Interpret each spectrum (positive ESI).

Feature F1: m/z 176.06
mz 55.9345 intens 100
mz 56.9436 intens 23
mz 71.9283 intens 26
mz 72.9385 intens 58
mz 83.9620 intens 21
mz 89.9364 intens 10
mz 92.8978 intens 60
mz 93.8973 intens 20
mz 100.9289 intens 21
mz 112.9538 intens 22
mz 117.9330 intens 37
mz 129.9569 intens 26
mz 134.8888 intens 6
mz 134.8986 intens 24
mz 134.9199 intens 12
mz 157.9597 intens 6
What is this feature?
Reads as inorganic or metal-containing ion. Eluted at 1189 s.

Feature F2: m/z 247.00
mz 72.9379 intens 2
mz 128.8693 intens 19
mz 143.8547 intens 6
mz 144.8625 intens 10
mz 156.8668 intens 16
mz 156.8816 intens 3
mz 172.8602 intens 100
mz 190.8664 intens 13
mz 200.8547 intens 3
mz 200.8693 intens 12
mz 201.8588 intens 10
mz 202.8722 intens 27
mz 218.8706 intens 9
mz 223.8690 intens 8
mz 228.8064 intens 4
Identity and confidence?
Reads as inorganic or metal-containing ion. Eluted at 1189 s.

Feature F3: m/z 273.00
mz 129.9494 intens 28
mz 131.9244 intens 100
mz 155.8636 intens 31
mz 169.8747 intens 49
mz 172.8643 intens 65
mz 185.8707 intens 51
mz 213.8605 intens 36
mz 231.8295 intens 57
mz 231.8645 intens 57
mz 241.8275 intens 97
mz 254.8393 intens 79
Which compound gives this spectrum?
Reads as inorganic or metal-containing ion. A better scan would help confirm this. Eluted at 1189 s.

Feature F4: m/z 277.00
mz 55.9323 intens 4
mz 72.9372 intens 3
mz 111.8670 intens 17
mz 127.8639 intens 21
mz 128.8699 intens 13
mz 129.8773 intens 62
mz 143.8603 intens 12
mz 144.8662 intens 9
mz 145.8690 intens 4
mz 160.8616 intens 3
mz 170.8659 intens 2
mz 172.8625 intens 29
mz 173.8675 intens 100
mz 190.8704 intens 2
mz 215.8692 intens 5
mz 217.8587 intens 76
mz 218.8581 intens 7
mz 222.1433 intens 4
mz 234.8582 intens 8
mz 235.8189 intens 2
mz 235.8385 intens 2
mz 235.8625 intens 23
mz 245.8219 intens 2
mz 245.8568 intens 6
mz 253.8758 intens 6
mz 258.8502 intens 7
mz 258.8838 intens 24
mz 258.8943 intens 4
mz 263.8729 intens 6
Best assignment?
Reads as inorganic or metal-containing ion. Eluted at 1188 s.

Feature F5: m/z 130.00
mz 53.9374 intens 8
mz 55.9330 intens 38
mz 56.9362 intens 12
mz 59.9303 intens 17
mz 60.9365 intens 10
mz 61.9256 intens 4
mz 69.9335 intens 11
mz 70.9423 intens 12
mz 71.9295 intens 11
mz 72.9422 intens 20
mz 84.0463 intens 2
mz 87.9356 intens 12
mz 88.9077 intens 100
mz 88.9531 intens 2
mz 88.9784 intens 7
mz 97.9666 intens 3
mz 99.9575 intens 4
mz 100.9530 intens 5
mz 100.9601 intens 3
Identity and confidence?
Reads as inorganic or metal-containing ion. Eluted at 1188 s.

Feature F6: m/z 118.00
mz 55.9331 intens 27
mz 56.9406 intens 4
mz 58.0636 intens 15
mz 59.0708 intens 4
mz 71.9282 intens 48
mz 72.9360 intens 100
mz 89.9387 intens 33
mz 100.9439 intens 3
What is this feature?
Reads as inorganic or metal-containing ion. Eluted at 1188 s.

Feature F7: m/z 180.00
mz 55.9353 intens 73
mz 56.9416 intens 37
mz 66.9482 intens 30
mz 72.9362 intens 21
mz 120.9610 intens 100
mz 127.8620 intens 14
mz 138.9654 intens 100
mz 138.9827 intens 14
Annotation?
Reads as inorganic or metal-containing ion. A better scan would help confirm this. Eluted at 1188 s.

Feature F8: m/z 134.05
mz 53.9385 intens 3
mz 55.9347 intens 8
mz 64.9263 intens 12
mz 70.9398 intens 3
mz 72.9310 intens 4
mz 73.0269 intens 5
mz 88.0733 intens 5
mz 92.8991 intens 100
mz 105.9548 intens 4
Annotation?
Reads as inorganic or metal-containing ion. Eluted at 1189 s.

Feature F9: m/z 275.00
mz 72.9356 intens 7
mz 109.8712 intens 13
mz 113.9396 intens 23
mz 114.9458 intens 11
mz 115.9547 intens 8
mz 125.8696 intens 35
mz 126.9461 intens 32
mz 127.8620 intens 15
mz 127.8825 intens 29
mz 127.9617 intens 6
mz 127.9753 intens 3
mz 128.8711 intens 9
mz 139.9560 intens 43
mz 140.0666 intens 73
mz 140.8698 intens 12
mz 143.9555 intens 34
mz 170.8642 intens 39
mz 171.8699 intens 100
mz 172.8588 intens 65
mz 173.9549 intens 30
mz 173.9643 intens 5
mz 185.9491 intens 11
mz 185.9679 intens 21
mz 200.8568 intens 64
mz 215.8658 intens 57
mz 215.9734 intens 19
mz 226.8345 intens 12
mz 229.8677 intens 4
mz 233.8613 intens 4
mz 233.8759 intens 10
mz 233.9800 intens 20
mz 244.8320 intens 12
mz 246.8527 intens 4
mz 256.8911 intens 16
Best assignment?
Reads as inorganic or metal-containing ion. A better scan would help confirm this. Eluted at 1189 s.

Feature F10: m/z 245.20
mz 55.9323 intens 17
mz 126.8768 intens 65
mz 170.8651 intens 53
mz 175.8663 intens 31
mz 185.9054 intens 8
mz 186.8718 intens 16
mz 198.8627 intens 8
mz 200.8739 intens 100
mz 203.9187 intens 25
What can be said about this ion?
Reads as inorganic or metal-containing ion. A better scan would help confirm this. Eluted at 1188 s.

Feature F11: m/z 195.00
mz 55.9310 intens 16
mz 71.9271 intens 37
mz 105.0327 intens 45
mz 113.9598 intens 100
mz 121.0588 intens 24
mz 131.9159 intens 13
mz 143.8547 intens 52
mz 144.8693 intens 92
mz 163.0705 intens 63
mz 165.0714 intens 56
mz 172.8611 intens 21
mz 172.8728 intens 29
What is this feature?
Reads as inorganic or metal-containing ion. A better scan would help confirm this. Eluted at 1188 s.

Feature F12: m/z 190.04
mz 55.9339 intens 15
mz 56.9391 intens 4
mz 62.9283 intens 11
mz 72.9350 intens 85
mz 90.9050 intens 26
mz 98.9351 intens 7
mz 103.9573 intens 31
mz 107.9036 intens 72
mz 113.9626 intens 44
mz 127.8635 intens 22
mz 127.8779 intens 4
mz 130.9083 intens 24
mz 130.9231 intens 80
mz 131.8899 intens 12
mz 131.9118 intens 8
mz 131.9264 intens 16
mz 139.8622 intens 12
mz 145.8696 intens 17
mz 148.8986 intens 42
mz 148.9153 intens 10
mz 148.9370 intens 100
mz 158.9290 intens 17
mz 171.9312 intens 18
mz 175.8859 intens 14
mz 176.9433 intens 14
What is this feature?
Reads as inorganic or metal-containing ion. A better scan would help confirm this. Eluted at 1189 s.

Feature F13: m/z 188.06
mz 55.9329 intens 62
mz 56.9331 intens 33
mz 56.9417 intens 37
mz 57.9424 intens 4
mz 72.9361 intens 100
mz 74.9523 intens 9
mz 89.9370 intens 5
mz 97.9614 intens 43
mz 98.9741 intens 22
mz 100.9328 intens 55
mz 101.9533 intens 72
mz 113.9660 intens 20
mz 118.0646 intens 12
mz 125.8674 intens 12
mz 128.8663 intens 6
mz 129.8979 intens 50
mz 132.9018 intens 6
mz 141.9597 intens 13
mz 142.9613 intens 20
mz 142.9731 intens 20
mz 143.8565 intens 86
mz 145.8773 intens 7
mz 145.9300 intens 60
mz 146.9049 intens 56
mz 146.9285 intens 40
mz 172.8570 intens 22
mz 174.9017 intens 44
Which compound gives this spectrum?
Reads as inorganic or metal-containing ion. A better scan would help confirm this. Eluted at 1189 s.

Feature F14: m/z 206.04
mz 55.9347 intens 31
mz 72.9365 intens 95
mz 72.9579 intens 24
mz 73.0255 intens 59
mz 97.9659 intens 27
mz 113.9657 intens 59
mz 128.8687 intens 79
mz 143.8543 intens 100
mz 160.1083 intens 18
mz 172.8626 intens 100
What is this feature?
Reads as inorganic or metal-containing ion. A better scan would help confirm this. Eluted at 1189 s.

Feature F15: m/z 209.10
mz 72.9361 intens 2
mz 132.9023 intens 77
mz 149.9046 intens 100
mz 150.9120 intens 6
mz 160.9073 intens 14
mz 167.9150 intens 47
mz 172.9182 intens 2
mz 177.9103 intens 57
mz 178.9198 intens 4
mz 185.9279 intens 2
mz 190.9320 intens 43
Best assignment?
Reads as inorganic or metal-containing ion. Eluted at 1188 s.

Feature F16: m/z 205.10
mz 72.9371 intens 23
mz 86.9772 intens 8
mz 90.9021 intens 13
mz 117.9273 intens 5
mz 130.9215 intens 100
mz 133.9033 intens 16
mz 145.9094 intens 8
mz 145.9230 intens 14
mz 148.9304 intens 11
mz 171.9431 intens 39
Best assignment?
Reads as inorganic or metal-containing ion. A better scan would help confirm this. Eluted at 1188 s.

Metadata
Source: Mus musculus
MS platform: ABI Sciex 5600 TripleTOF
Treatment: none (chow diet)
Genotype: wild type
Material: serum
Sample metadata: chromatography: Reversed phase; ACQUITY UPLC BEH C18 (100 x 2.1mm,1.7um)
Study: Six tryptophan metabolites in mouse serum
